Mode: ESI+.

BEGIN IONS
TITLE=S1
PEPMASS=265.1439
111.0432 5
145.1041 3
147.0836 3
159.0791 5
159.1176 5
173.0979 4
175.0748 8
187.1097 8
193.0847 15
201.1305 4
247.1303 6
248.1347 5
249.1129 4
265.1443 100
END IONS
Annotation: The ion is C15H21O4+. A better scan would help confirm this. RT 2.3 min.

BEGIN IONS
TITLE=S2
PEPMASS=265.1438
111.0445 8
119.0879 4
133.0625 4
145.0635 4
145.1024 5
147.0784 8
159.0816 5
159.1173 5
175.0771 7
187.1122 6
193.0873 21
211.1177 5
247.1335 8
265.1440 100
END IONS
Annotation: The ion is C15H21O4+. A better scan would help confirm this. RT 2.3 min.

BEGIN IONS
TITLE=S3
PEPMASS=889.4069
193.0858 6 C11H13O3+
247.1335 14 C15H19O3+
265.1440 100 C15H21O4+
266.1472 18
283.1506 6
445.2073 22 C21H33O10+
446.2110 7
END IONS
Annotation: Best ion formula, uncertain: C42H65O20+. RT 2.3 min.

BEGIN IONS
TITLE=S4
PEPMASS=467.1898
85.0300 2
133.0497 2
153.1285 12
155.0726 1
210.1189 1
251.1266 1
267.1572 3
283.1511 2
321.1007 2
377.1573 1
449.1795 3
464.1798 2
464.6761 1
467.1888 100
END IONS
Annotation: Best ion formula, uncertain: C21H32NaO10+. A better scan would help confirm this. RT 2.3 min.

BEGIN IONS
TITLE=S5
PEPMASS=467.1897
93.0695 1 C7H9+
133.0486 3 C5H9O4+
135.1162 3 C10H15+
153.1278 16 C10H17O+
225.1111 1 C12H17O4+
265.1414 2 C13H22NaO4+
267.1579 4 C15H23O4+
283.1522 1 C13H24NaO5+
299.1501 1 C15H23O6+
374.1489 2
449.2061 1
464.6817 2
465.2284 2
467.1894 100 C21H32NaO10+ precursor
END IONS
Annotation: Best ion formula, uncertain: C21H32NaO10+. A better scan would help confirm this. RT 2.3 min.

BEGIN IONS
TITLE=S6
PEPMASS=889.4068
193.0869 4
247.1329 10 C15H19O3+
265.1438 100 C15H21O4+
266.1470 16
283.1540 10 C15H23O5+
427.1977 4 C21H31O9+
445.2078 37 C21H33O10+
446.2124 8
END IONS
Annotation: Best ion formula, uncertain: C42H65O20+. RT 2.3 min.

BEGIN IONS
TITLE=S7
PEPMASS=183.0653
95.0496 38 C6H7O+ loss of C3H4O3
121.1021 4
123.0447 87 C7H7O2+ loss of C2H4O2
125.0203 9
125.0614 12
139.0394 4 C7H7O3+ loss of C2H4O
140.0468 28 C7H8O3+•
141.0544 5 C7H9O3+ loss of C2H2O
154.0631 5
155.0700 87 C8H11O3+ loss of CO
165.0545 4 C9H9O3+ loss of H2O
183.0658 100 C9H11O4+ precursor
END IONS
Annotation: [M+H]+ of C9H10O4; best candidate, uncertain: Syringaldehyde, COc1cc(C=O)cc(OC)c1O. RT 2.4 min.
Ranked candidates for C9H10O4 [M+H]+: Syringaldehyde, COc1cc(C=O)cc(OC)c1O (69%); something else (31%)

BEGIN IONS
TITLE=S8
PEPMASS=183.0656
95.0499 17 C6H7O+ loss of C3H4O3
105.0443 3
123.0442 61 C7H7O2+ loss of C2H4O2
125.0592 3 C7H9O2+ loss of C2H2O2
140.0468 23 C7H8O3+•
153.0547 3 C8H9O3+ loss of CH2O
155.0709 60 C8H11O3+ loss of CO
170.0569 4
183.0646 100 C9H11O4+ precursor
END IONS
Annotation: [M+H]+ of C9H10O4; a weak lead is Syringaldehyde, COc1cc(C=O)cc(OC)c1O or something close to it. RT 2.4 min.
Ranked candidates for C9H10O4 [M+H]+: Syringaldehyde, COc1cc(C=O)cc(OC)c1O (34%); COC1=C(OC)C2OC2(C=O)C=C1 (3%); something else (63%)

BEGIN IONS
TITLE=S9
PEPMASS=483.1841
137.0577 16 C6H10NaO2+
138.0614 2
225.1115 3 C12H17O4+
250.0810 3 C11H15NaO5+•
265.0827 3
267.1541 3
271.1013 2 C9H19O9+
285.1112 3
298.1194 2 C18H18O4+•
315.1257 5
451.1752 2
480.1773 4
481.2408 2
483.1836 100 C21H32NaO11+ precursor
END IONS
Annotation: [M+Na]+ of C21H32O11; a weak lead is CC(CCc1ccc(O)cc1)OC1OC(COC2OCC(O)(CO)C2O)C(O)C(O)C1O or something close to it. This ion alone may not settle the call. RT 2.4 min.

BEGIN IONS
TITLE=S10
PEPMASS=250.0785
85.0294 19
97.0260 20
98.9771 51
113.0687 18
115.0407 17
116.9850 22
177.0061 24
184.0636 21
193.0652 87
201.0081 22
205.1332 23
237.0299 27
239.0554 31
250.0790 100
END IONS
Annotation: Unknown. RT 2.4 min.

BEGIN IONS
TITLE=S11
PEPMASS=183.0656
95.0488 20 C6H7O+ loss of C3H4O3
123.0440 92 C7H7O2+ loss of C2H4O2
124.0502 5
140.0470 28 C7H8O3+•
155.0699 98 C8H11O3+ loss of CO
156.0742 7
170.0566 4
183.0651 100 C9H11O4+ precursor
END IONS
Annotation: [M+H]+ of C9H10O4, probably Syringaldehyde, COc1cc(C=O)cc(OC)c1O. Class: Phenols. RT 2.4 min.
Ranked candidates for C9H10O4 [M+H]+: Syringaldehyde, COc1cc(C=O)cc(OC)c1O (71%); something else (29%)

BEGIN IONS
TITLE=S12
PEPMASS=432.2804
89.0593 29 C4H9O2+
133.0868 30 C6H13O3+
177.1125 21 C8H17O4+
221.1352 5
250.0765 9
303.0831 5
309.1849 4
415.2553 100 C18H39O10+ loss of NH3
416.2574 16
432.2819 35 C18H42NO10+ precursor
END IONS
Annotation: [M+NH4]+ of C18H38O10; best candidate, uncertain: Nonaethylene glycol, OCCOCCOCCOCCOCCOCCOCCOCCOCCO. This ion alone may not settle the call. RT 2.4 min.

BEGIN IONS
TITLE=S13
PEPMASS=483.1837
137.0596 17 C8H9O2+
184.0684 2
193.0609 2
250.0779 5
265.0909 3 C10H17O8+
267.1538 2
268.1636 2
285.1107 3 C15H18NaO4+
315.1233 9 C18H19O5+
316.1257 2
367.1034 2
480.1718 4
480.6764 4
483.1834 100 C21H32NaO11+ precursor
END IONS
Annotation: [M+Na]+ of C21H32O11; a weak lead is CC(CCc1ccc(O)cc1)OC1OC(COC2OCC(O)(CO)C2O)C(O)C(O)C1O or something close to it. This ion alone may not settle the call. RT 2.4 min.

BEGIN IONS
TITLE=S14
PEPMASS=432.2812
89.0599 26 C4H9O2+
133.0860 19 C6H13O3+
177.1126 18 C8H17O4+
221.1376 10 C10H21O5+
250.0792 17
283.1706 4
303.0868 4
371.2257 6 C16H35O9+ loss of C2H7NO
415.2538 100 C18H39O10+ loss of NH3
416.2580 17
417.2528 5
432.2812 34 C18H42NO10+ precursor
END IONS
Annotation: [M+NH4]+ of C18H38O10, probably Nonaethylene glycol, OCCOCCOCCOCCOCCOCCOCCOCCOCCO. RT 2.4 min.
Ranked candidates for C18H38O10 [M+NH4]+: Nonaethylene glycol, OCCOCCOCCOCCOCCOCCOCCOCCOCCO (84%); something else (16%)

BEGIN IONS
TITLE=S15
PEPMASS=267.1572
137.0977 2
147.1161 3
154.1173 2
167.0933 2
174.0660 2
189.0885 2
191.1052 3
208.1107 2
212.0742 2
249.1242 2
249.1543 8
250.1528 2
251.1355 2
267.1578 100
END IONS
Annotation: Best ion formula, uncertain: C13H24NaO4+. A better scan would help confirm this. RT 2.4 min.

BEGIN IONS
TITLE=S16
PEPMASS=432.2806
89.0602 25 C4H9O2+
133.0860 25 C6H13O3+
134.0890 7
177.1117 10 C8H17O4+
221.1368 9
250.0717 6
283.1769 5
371.2241 9
415.2536 100 C18H39O10+ loss of NH3
415.3214 5
416.2665 21
417.2585 8
430.2372 5
432.2832 33 C18H42NO10+ precursor
END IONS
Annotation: [M+NH4]+ of C18H38O10, probably Nonaethylene glycol, OCCOCCOCCOCCOCCOCCOCCOCCOCCO. RT 2.4 min.
Ranked candidates for C18H38O10 [M+NH4]+: Nonaethylene glycol, OCCOCCOCCOCCOCCOCCOCCOCCOCCO (81%); something else (19%)

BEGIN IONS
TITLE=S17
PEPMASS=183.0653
95.0502 16
123.0448 81 C7H7O2+ loss of C2H4O2
123.0786 4
124.0451 4
125.0237 7 C6H5O3+ loss of C3H6O
125.0623 8
136.0748 7
139.1122 5
140.0476 30 C7H8O3+•
153.0548 4 C8H9O3+ loss of CH2O
154.0633 5
155.0697 74 C8H11O3+ loss of CO
170.0582 6
183.0654 100 C9H11O4+ precursor
END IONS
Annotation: Likely formula C9H10O4 ([M+H]+, ion C9H11O4+). A better scan would help confirm this. RT 2.4 min.
Ranked candidates for C9H10O4 [M+H]+: Syringaldehyde, COc1cc(C=O)cc(OC)c1O (26%); 5-hydroxy-2,4-dimethoxybenzaldehyde, COc1cc(OC)c(C=O)cc1O (3%); 4-hydroxy-2,5-dimethoxybenzaldehyde, COc1cc(C=O)c(OC)cc1O (3%); something else (68%)

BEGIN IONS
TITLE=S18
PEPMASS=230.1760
111.0794 8 C7H11O+
116.0679 9
166.1596 4 C11H20N+ loss of CH2O2 + H2O
175.0974 7
184.1693 100 C11H22NO+ loss of CH2O2
185.1722 14
230.1726 38 C12H24NO3+ precursor
END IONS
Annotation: Likely formula C12H23NO3 ([M+H]+, ion C12H24NO3+). A better scan would help confirm this. RT 2.4 min.

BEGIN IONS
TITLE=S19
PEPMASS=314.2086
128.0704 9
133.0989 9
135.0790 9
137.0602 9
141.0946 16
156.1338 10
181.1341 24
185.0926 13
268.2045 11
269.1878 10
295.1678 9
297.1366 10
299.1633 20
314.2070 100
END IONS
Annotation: Precursor loses CH3NO to 269.1878. Fragments with one fitting formula: 137.0602 C8H9O2+, 128.0704 C6H10NO2+. RT 2.5 min.

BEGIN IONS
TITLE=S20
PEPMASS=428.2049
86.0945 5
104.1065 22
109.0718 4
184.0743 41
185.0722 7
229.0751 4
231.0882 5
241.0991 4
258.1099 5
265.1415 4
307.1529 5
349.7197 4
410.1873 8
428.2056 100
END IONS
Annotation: Best ion formula, uncertain: C17H35NO9P+. A better scan would help confirm this. RT 2.5 min.

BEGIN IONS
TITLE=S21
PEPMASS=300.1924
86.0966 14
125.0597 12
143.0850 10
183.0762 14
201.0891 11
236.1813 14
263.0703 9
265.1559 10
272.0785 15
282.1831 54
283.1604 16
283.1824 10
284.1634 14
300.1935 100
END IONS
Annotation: Precursor loses H2O + NH3 to 265.1559. Formula candidates: C12H31NO5P+ 0.51. Under C12H31NO5P+: peaks explained: 282.1831 C12H29NO4P+, 265.1559 C12H26O4P+, 201.0891 C6H18O5P+, 143.0850 C11H11+, 125.0597 C7H9O2+, 86.0966 C5H12N+. RT 2.5 min.

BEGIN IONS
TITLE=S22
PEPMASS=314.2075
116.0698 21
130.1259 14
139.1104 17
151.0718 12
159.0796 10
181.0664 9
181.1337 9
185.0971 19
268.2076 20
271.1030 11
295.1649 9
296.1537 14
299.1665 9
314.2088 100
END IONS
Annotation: Fragments with one fitting formula: 116.0698 C5H10NO2+. RT 2.5 min.

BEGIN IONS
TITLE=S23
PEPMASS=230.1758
159.0668 4
166.1582 6 C11H20N+ loss of CH2O2 + H2O
184.1703 100 C11H22NO+ loss of CH2O2
185.1716 13
230.1748 78 C12H24NO3+ precursor
END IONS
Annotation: Likely formula C12H23NO3 ([M+H]+, ion C12H24NO3+). A better scan would help confirm this. RT 2.5 min.

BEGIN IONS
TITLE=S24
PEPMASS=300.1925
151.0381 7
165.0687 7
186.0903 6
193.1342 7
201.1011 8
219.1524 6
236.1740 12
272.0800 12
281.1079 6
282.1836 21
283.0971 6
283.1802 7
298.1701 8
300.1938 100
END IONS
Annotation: No confident match or formula. RT 2.5 min.

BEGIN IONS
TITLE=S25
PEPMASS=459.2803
89.0599 100 C4H9O2+
131.0734 5
133.0852 63 C6H13O3+
177.1135 41
221.1395 10
265.1617 6
283.1693 5
309.1855 10
415.2557 7
457.2080 5
459.2783 64 C20H43O11+ precursor
END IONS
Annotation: [M+H]+ of C20H42O11, probably decaethylene glycol, OCCOCCOCCOCCOCCOCCOCCOCCOCCOCCO. A better scan would help confirm this. RT 2.5 min.
Ranked candidates for C20H42O11 [M+H]+: decaethylene glycol, OCCOCCOCCOCCOCCOCCOCCOCCOCCOCCO (74%); something else (26%)

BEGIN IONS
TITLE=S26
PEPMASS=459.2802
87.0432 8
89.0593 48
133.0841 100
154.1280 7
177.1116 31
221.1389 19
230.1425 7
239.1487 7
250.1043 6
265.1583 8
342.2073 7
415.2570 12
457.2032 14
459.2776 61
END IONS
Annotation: The ion is C20H43O11+. RT 2.5 min.

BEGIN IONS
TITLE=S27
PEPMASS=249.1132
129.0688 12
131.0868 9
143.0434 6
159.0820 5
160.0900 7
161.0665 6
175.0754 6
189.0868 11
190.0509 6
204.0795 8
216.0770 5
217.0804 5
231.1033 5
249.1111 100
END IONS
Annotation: The ion is C14H17O4+. A better scan would help confirm this. RT 2.5 min.

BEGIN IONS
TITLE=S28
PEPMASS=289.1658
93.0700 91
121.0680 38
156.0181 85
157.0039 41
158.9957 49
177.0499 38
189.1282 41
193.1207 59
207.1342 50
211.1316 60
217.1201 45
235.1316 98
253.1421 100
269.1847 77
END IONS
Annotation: Fragments with one fitting formula: 93.0700 C7H9+. RT 2.6 min.

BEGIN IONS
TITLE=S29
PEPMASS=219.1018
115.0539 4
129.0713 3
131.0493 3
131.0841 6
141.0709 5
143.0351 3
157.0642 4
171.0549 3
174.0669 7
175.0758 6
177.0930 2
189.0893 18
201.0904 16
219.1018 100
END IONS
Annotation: The ion is C13H15O3+. A better scan would help confirm this. RT 2.6 min.
